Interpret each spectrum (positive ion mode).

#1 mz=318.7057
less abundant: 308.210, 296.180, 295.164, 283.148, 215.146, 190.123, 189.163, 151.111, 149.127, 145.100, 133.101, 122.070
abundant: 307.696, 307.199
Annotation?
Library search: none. No formula scored well. Retention 445 s.

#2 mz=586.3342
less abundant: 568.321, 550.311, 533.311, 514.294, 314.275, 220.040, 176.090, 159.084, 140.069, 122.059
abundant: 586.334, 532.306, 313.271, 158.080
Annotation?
Ion C26H53NO11P+, likely [M+H]+ of C26H52NO11P; structure open. Class: Glycerophospholipids. Estimated probability 0.78. Retention 450 s.
Peaks: 586.334 = C26H53NO11P+ (precursor); 568.321 = C26H51NO10P+ (H2O lost); 550.311 = C26H49NO9P+ (2 H2O lost); 313.271 = C19H37O3+; 176.090 = C7H14NO4+; 158.080 = C7H12NO3+; 140.069 = C7H10NO2+; 122.059 = C7H8NO+

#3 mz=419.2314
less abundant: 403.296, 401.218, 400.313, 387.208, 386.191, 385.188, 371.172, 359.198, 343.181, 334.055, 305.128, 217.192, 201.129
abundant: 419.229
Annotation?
Tentative composition C26H31N2O3+. This scan alone may not settle the call. Retention 453 s.

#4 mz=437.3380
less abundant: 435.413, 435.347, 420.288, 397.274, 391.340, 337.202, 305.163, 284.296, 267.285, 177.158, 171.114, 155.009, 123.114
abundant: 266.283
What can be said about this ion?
The ion is C30H45O2+. This scan alone may not settle the call. Some main peaks are unassigned, so the spectrum may be mixed. Retention 467 s.

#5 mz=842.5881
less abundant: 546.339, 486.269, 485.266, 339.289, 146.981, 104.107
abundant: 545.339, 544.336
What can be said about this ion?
Tentatively the lipid PC 38:4;O2 (C46H84NO10P, [M+H]+). The call may need more than this one scan. Estimated probability 0.58. Retention 473 s.
Peaks: 546.339 = C24H53NO10P+; 544.336 = C28H51NO7P+; 485.266 = C25H42O7P+; 104.107 = C5H14NO+

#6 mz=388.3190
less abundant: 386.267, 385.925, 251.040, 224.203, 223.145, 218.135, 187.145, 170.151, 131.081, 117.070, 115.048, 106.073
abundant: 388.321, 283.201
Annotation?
Tentative composition C25H42NO2+. Some main peaks are unassigned, so the spectrum may be mixed. Retention 493 s.

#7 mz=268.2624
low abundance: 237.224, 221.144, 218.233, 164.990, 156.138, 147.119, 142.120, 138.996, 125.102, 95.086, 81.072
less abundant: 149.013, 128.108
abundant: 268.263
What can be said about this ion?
Tentative composition C17H34NO+. Retention 541 s.

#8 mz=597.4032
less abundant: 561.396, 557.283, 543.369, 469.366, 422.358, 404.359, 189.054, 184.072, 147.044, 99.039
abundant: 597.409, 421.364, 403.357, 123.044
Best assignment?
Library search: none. No formula scored well. Mass differences fit 3 H2O to 543.369. Small ions: 123.044 C7H7O2+. Retention 541 s.

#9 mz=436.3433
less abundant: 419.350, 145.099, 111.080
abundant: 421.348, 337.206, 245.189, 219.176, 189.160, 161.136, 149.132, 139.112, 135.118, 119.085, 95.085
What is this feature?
Tentative composition C26H46NO4+. This scan alone may not settle the call. Retention 543 s.

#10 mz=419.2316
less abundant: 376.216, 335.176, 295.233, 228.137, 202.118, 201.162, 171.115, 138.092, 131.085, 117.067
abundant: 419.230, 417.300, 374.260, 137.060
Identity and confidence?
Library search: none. No formula scored well. Small ions: 138.092 C8H12NO+, 137.060 C8H9O2+, 131.085 C10H11+. Retention 543 s.

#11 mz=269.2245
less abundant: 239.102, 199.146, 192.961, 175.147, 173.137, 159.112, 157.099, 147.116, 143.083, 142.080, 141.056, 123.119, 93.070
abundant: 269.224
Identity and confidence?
Tentative composition C20H29+. Possibly formed in the source. Retention 583 s.

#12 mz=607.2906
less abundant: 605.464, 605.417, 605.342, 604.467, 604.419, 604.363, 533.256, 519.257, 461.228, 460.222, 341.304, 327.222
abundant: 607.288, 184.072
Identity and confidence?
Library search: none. No formula scored well. Retention 633 s.

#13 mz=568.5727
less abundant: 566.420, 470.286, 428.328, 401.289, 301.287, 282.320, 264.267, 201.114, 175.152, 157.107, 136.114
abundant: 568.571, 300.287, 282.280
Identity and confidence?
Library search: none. No formula scored well. Retention 726 s.

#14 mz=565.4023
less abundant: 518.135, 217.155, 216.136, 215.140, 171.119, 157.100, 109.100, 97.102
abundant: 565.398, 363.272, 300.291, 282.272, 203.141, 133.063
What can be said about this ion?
Tentative composition C40H53O2+. This scan alone may not settle the call. Some main peaks are unassigned, so the spectrum may be mixed. Retention 743 s.

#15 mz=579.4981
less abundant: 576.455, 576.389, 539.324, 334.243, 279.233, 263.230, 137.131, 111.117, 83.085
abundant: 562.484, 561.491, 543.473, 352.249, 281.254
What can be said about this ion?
Tentative composition C36H67O5+. Some main peaks are unassigned, so the spectrum may be mixed. Retention 747 s.

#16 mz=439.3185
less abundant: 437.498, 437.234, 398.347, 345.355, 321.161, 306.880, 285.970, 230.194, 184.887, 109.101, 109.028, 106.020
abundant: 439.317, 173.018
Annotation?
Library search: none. No formula scored well. Small ions: 109.101 C8H13+, 109.028 C6H5O2+. Retention 760 s.

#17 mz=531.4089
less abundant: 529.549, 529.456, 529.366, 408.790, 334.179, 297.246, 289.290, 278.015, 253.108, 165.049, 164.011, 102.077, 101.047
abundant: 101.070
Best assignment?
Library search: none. No formula scored well. Small ions: 101.070 C4H9N2O+. Retention 776 s.

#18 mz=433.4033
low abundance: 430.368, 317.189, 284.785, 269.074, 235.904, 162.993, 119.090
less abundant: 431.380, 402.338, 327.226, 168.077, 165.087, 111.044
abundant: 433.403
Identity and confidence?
The ion is C29H53O2+. This scan alone may not settle the call. Retention 811 s.

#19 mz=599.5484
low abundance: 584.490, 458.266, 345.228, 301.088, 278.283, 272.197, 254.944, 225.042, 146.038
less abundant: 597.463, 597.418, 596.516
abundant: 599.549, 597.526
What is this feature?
Tentative composition C37H72N2NaO2+. Another ion of the same compound would help confirm this. Retention 819 s.

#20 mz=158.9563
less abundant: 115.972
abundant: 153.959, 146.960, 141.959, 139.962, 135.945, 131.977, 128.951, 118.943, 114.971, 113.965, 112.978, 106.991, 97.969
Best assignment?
Reads as inorganic or metal-containing ion. This scan alone may not settle the call. Estimated probability 0.60. Retention 900 s.

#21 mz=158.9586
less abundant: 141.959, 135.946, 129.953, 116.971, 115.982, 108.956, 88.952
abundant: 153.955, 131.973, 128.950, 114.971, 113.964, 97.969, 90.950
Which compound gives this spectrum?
Reads as inorganic or metal-containing ion. Estimated probability 0.80. Retention 901 s.

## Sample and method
Organism or sample type: Mus musculus
Instrument: maXis
Preparation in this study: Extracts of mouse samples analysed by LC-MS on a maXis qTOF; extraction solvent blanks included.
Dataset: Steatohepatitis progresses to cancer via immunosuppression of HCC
